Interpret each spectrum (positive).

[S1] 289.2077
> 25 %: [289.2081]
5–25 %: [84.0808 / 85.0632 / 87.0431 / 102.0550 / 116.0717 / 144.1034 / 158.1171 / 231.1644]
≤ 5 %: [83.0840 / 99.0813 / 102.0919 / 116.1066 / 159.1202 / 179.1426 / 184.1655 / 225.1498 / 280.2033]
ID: Low-mass fragments fit 102.0919 C5H12NO+, 87.0431 C4H7O2+, 84.0808 C5H10N+. Often a marker: 84.0808 (lysine or pipecolate immonium); isomers are possible. Eluted at 2.0 min.

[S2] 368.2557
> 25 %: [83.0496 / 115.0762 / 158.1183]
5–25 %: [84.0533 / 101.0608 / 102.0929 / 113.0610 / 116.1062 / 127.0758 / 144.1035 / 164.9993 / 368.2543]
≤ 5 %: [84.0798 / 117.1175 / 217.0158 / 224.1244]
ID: Low-mass fragments fit 158.1183 C8H16NO2+, 127.0758 C7H11O2+, 115.0762 C6H11O2+, 83.0496 C5H7O+. Ranked ion formulas (unconfirmed): C24H34NO2+ (52% of fragment height); C17H39NO5P+ (52% of fragment height). Eluted at 2.0 min.

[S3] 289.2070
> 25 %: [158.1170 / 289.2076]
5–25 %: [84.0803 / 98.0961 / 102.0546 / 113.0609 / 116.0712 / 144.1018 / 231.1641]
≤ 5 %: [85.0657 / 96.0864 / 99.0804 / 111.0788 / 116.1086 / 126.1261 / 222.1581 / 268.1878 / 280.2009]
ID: Low-mass fragments fit 98.0961 C6H12N+, 85.0657 C5H9O+, 84.0803 C5H10N+. Often a marker: 84.0803 (lysine or pipecolate immonium); isomers are possible. Eluted at 2.0 min.

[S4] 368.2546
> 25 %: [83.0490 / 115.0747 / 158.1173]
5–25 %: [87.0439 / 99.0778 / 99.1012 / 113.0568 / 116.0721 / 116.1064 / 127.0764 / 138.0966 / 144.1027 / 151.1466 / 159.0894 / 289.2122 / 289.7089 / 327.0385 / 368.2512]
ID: Low-mass fragments fit 144.1027 C7H14NO2+, 87.0439 C4H7O2+. Ranked ion formulas (unconfirmed): C19H34N3O4+ (60% of fragment height). Eluted at 2.0 min.

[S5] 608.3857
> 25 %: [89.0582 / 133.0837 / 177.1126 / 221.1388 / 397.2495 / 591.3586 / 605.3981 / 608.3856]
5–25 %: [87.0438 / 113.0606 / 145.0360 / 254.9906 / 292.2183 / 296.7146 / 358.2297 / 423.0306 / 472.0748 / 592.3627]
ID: [M+NH4]+ of C26H54O14, probably HO-PEG13-OH, OCCOCCOCCOCCOCCOCCOCCOCCOCCOCCOCCOCCOCCO. Eluted at 2.0 min.

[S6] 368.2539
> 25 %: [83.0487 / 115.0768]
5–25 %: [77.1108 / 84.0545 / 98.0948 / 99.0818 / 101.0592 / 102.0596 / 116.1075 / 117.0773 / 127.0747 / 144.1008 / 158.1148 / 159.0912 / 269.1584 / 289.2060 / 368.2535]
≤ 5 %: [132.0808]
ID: Low-mass fragments fit 159.0912 C10H11N2+, 116.1075 C6H14NO+. Eluted at 2.0 min.

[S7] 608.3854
> 25 %: [89.0589 [C4H9O2+ (piece *CCOCCO)] / 133.0851 [C6H13O3+ (piece *CCOCCOCCO)] / 591.3612 [C26H55O14+ (loss of NH3)] / 605.4007 / 608.3832 [C26H58NO14+ precursor]]
5–25 %: [113.0577 / 138.0632 / 140.9417 / 175.0966 [C8H15O4+] / 177.1128 [C8H17O4+ (piece *CCOCCOCCOCCO)] / 221.1376 [C10H21O5+ (piece *CCOCCOCCOCCOCCO)] / 265.1714 / 296.2126 [C21H28O+•] / 341.1638 / 459.2749 / 473.2848 / 485.3049 / 592.3676]
ID: [M+NH4]+ of C26H54O14, probably HO-PEG13-OH, OCCOCCOCCOCCOCCOCCOCCOCCOCCOCCOCCOCCOCCO. Likely class: Organooxygen compounds. Confidence 0.85. Eluted at 2.0 min.
Structure candidates for C26H54O14 [M+NH4]+, most likely first: HO-PEG13-OH, OCCOCCOCCOCCOCCOCCOCCOCCOCCOCCOCCOCCOCCO 0.85; none of these 0.15

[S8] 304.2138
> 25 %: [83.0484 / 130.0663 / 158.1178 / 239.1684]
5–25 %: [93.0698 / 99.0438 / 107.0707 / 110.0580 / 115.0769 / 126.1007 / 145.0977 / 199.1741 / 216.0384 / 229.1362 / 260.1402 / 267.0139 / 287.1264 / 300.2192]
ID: Low-mass fragments fit 158.1178 C8H16NO2+, 107.0707 C4H11O3+, 93.0698 C7H9+. Eluted at 2.0 min.

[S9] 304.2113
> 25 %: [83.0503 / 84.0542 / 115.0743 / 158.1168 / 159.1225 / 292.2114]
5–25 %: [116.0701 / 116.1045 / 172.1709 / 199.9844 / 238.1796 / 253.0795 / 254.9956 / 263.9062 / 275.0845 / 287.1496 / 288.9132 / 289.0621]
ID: Low-mass fragments fit 116.0701 C5H10NO2+. Eluted at 2.0 min.

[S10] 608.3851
> 25 %: [89.0598 [C4H9O2+ (piece *CCOCCO)] / 133.0855 [C6H13O3+ (piece *CCOCCOCCO)] / 177.1117 [C8H17O4+ (piece *CCOCCOCCOCCO)] / 591.3589 [C26H55O14+ (loss of NH3)] / 592.3622 / 608.3839 [C26H58NO14+ precursor]]
5–25 %: [83.0481 [C5H7O+] / 107.0711 [C4H11O3+ (piece *OCCOCCO)] / 221.1392 [C10H21O5+ (piece *CCOCCOCCOCCOCCO)] / 265.1616 / 309.1859 [C21H25O2+] / 397.2444 / 441.2722 / 547.3359 / 553.2748 / 605.3923 / 606.3369 / 606.4019]
ID: [M+NH4]+ of C26H54O14, probably HO-PEG13-OH, OCCOCCOCCOCCOCCOCCOCCOCCOCCOCCOCCOCCOCCO. Likely class: Organooxygen compounds. Confidence 0.82. Eluted at 2.1 min.
Structure candidates for C26H54O14 [M+NH4]+, most likely first: HO-PEG13-OH, OCCOCCOCCOCCOCCOCCOCCOCCOCCOCCOCCOCCOCCO 0.82; none of these 0.18

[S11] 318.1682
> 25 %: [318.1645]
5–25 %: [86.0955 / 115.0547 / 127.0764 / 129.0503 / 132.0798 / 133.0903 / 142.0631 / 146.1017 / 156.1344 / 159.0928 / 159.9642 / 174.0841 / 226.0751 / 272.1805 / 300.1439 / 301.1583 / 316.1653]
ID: Low-mass fragments fit 132.0798 C9H10N+, 115.0547 C9H7+, 86.0955 C5H12N+. Often a marker: 86.0955 (leucine or isoleucine immonium); isomers are possible. Eluted at 2.1 min.

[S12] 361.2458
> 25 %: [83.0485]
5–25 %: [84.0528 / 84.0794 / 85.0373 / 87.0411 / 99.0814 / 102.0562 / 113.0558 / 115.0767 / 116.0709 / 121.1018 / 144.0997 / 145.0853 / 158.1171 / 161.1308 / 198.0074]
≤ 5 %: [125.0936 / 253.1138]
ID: Low-mass fragments fit 121.1018 C9H13+, 116.0709 C5H10NO2+. Eluted at 2.1 min.

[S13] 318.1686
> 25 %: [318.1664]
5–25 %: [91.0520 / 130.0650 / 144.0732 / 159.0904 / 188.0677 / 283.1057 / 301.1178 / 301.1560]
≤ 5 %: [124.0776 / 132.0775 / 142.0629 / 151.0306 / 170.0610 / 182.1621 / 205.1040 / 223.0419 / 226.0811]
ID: Low-mass fragments fit 130.0650 C9H8N+. Often a marker: 130.0650 (indole methylene); isomers are possible. Eluted at 2.1 min.

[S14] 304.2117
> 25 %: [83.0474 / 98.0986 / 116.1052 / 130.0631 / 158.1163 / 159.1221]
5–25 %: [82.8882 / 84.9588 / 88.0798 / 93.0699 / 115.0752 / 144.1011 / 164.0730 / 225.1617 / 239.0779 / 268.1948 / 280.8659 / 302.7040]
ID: Best ion formula, uncertain: C15H30NO5+. Much of the strong signal is not assigned to this ion. Eluted at 2.1 min.

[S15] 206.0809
> 25 %: [115.0534 [C9H7+ (loss of C2H5NO3)] / 118.0644 [C8H8N+ (piece *c1c[nH]c2ccccc12)] / 130.0650 [C9H8N+ indolylmethyl (quinolinium)] / 160.0751 [C10H10NO+ (loss of CH2O2)] / 170.0601 [C11H8NO+ (loss of 2 H2O)] / 178.1191 / 188.0729 / 206.0800 [C11H12NO3+ precursor]]
5–25 %: [95.0455 / 110.0703 / 117.0567 [C8H7N+•] / 131.0724 / 132.0770 / 142.0658 [C10H8N+ (loss of CH2O2 + H2O)] / 144.0419 / 146.0634 / 150.9828 / 159.1278]
ID: [M+H]+ of C11H11NO3, probably Indolelactic acid, O=C(O)C(O)Cc1c[nH]c2ccccc12. Likely class: Indoles and derivatives. Confidence 0.86. Eluted at 2.1 min.
Structure candidates for C11H11NO3 [M+H]+, most likely first: Indolelactic acid, O=C(O)C(O)Cc1c[nH]c2ccccc12 0.86; none of these 0.14

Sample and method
Organism: Homo sapiens
MS platform: maXis
Study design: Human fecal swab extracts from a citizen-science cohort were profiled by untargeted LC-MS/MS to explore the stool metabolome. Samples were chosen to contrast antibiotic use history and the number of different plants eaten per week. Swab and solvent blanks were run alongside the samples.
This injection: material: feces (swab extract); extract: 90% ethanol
Dataset: AMG 500 09202016
